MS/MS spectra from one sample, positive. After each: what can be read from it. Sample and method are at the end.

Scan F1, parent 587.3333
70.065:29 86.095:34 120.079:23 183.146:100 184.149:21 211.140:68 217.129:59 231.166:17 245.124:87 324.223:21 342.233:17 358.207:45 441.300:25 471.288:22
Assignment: Low-mass fragments fit 86.095 C5H12N+, 70.065 C4H8N+. Commonly read as 86.095 (leucine or isoleucine immonium), 70.065 (proline immonium), though other structures fit. No confident formula. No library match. Observed at 4.6 min.

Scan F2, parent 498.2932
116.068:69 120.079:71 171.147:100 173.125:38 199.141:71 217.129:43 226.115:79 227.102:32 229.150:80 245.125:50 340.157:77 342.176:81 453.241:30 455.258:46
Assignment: No confident formula. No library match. Observed at 4.6 min.

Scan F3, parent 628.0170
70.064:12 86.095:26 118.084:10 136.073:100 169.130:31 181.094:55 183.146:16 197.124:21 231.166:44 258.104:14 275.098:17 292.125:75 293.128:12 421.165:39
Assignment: Low-mass fragments fit 86.095 C5H12N+, 70.064 C4H8N+. Commonly read as 86.095 (leucine or isoleucine immonium), though other structures fit. No confident formula. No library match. Observed at 4.9 min.

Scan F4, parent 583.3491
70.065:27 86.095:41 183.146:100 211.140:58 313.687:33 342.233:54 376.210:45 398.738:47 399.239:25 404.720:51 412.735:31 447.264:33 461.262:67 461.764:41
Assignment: Low-mass fragments fit 86.095 C5H12N+, 70.065 C4H8N+. Commonly read as 86.095 (leucine or isoleucine immonium), 70.065 (proline immonium), though other structures fit. No confident formula. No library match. Observed at 4.6 min.

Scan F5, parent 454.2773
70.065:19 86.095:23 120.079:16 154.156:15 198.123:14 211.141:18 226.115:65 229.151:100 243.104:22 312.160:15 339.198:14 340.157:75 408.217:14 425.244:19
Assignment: Low-mass fragments fit 86.095 C5H12N+, 70.065 C4H8N+. Commonly read as 86.095 (leucine or isoleucine immonium), 70.065 (proline immonium), though other structures fit. No confident formula. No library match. Observed at 4.6 min.

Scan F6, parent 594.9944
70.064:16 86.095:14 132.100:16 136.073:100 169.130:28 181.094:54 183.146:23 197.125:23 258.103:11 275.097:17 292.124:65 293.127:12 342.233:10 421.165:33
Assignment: Low-mass fragments fit 86.095 C5H12N+, 70.064 C4H8N+. Commonly read as 70.064 (proline immonium), though other structures fit. No confident formula. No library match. Observed at 4.8 min.

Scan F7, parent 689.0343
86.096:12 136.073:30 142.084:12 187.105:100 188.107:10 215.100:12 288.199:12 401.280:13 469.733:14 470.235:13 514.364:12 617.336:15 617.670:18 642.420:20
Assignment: Low-mass fragments fit 86.096 C5H12N+. No confident formula. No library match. Observed at 5.3 min.

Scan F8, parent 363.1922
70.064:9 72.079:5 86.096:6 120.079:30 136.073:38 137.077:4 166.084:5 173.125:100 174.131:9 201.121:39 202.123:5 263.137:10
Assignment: Low-mass fragments fit 86.096 C5H12N+, 70.064 C4H8N+. No confident formula. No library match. Observed at 4.5 min.

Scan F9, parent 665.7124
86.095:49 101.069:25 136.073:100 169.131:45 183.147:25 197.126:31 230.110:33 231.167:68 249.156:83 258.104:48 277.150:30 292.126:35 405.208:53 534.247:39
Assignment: Low-mass fragments fit 86.095 C5H12N+. Commonly read as 86.095 (leucine or isoleucine immonium), though other structures fit. No confident formula. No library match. Observed at 5.0 min.

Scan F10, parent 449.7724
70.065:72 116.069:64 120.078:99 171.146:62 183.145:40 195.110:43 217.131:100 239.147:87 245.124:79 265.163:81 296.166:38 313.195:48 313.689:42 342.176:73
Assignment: Low-mass fragments fit 116.069 C5H10NO2+, 70.065 C4H8N+. Commonly read as 70.065 (proline immonium), though other structures fit. No confident formula. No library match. Observed at 4.4 min.

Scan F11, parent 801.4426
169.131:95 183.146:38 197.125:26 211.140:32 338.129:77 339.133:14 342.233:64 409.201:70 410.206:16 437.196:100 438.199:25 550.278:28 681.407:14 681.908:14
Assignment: No confident formula. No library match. Observed at 5.1 min.

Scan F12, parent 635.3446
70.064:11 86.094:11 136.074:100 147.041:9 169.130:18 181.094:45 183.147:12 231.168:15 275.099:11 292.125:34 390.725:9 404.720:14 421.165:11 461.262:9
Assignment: Low-mass fragments fit 70.064 C4H8N+. No confident formula. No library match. Observed at 4.9 min.

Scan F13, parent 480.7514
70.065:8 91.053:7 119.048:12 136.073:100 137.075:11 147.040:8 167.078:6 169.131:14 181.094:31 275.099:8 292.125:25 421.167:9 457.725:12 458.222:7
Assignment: Low-mass fragments fit 70.065 C4H8N+. No confident formula. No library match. Observed at 4.9 min.

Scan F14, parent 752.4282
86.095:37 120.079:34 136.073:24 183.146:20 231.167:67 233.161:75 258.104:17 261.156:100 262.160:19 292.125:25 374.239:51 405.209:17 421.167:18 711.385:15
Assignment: Low-mass fragments fit 86.095 C5H12N+. Commonly read as 86.095 (leucine or isoleucine immonium), though other structures fit. No confident formula. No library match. Observed at 5.3 min.

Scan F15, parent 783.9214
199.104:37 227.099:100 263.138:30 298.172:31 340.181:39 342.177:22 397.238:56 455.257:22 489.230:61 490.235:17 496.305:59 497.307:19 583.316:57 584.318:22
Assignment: No confident formula. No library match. Observed at 5.0 min.

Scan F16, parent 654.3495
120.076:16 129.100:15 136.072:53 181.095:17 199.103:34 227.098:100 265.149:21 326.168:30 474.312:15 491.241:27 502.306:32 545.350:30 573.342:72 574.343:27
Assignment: No confident formula. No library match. Observed at 4.8 min.

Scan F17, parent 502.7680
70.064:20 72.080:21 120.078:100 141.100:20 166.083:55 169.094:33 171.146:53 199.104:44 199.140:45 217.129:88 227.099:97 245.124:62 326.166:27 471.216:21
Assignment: Low-mass fragments fit 72.080 C4H10N+, 70.064 C4H8N+. Commonly read as 70.064 (proline immonium), though other structures fit. No confident formula. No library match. Observed at 4.8 min.

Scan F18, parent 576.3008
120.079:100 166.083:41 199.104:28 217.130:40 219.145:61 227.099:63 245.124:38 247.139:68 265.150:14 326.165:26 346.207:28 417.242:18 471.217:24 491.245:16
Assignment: Ion C28H42N5O8+, likely [M+H]+ of C28H41N5O8; structure open. Observed at 5.1 min.
Fragment ions: 199.104 = C4H15N4O5+ | 219.145 = C8H19N4O3+ | 227.099 = C5H15N4O6+ | 245.124 = C9H17N4O4+ | 247.139 = C9H19N4O4+ | 265.150 = C9H21N4O5+ | 326.165 = C10H24N5O7+ | 346.207 = C14H28N5O5+ | 417.242 = C26H31N3O2+• | 491.245 = C24H35N4O7+

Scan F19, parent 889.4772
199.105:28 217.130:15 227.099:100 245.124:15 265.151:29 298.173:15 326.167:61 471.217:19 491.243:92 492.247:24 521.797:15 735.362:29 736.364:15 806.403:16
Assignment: Tentative composition C44H73O18+. A better scan would help confirm this. Much of the strong signal is not assigned to this ion. Observed at 5.2 min.

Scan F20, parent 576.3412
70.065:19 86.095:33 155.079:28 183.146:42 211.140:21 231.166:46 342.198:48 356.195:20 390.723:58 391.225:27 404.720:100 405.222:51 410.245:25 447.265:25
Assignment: Low-mass fragments fit 86.095 C5H12N+, 70.065 C4H8N+. Commonly read as 86.095 (leucine or isoleucine immonium), 70.065 (proline immonium), though other structures fit. No confident formula. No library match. Observed at 4.6 min.

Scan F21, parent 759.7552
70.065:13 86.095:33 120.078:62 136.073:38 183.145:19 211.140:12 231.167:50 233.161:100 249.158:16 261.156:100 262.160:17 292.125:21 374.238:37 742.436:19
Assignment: Low-mass fragments fit 86.095 C5H12N+, 70.065 C4H8N+. Commonly read as 86.095 (leucine or isoleucine immonium), though other structures fit. No confident formula. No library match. Observed at 5.3 min.

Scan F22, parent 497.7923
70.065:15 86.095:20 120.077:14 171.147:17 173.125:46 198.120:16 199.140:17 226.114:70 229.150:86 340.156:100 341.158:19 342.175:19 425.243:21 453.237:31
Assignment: Low-mass fragments fit 86.095 C5H12N+, 70.065 C4H8N+. Commonly read as 86.095 (leucine or isoleucine immonium), 70.065 (proline immonium), though other structures fit. No confident formula. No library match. Observed at 4.6 min.

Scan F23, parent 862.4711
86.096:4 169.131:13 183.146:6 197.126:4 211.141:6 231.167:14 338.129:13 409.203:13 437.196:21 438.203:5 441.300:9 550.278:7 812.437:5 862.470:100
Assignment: Low-mass fragments fit 86.096 C5H12N+. Commonly read as 86.096 (leucine or isoleucine immonium), though other structures fit. No confident formula. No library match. Observed at 5.2 min.

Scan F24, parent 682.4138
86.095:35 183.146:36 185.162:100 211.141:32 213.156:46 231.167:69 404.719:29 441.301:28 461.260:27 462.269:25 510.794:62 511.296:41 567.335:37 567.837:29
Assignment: Low-mass fragments fit 86.095 C5H12N+. Commonly read as 86.095 (leucine or isoleucine immonium), though other structures fit. No confident formula. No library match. Observed at 4.8 min.

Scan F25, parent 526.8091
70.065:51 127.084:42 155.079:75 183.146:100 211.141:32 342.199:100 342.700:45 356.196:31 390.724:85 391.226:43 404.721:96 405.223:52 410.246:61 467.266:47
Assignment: Low-mass fragments fit 70.065 C4H8N+. Commonly read as 70.065 (proline immonium), though other structures fit. No confident formula. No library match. Observed at 4.4 min.

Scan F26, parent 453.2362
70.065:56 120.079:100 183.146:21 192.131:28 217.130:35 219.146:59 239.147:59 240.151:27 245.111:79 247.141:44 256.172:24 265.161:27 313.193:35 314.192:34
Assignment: Low-mass fragments fit 70.065 C4H8N+. Commonly read as 70.065 (proline immonium), though other structures fit. No confident formula. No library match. Observed at 4.4 min.

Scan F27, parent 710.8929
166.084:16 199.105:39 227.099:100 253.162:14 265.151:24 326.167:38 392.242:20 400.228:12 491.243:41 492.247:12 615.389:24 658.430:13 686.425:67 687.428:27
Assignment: No confident formula. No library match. Observed at 5.0 min.

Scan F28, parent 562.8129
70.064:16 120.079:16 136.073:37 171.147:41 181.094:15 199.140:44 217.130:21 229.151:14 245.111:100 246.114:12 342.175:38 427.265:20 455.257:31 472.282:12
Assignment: Low-mass fragments fit 70.064 C4H8N+. Commonly read as 70.064 (proline immonium), though other structures fit. No confident formula. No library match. Observed at 4.6 min.

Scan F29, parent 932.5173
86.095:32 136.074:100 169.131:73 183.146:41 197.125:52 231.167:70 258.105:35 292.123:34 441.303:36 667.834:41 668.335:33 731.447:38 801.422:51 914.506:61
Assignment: Tentative composition C46H78NO18+. Another ion of the same compound would help confirm this. Observed at 5.5 min.
Fragment ions: 258.105 = C19H14O+• | 292.123 = C23H16+• | 441.303 = C21H45O9+ | 668.335 = C26H54NO18+ | 731.447 = C37H65NO13+• | 801.422 = C40H65O16+ | 914.506 = C46H76NO17+

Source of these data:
Source given for the study: food metagenome
MS platform: maXis
Preparation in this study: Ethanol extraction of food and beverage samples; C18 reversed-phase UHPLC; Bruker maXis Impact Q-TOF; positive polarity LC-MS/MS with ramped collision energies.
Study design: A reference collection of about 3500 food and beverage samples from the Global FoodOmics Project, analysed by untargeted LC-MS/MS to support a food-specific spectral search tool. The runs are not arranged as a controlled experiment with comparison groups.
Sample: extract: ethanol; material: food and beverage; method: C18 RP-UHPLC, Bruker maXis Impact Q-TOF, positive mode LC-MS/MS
Project: Global Foodomics dataset 3500
Accession: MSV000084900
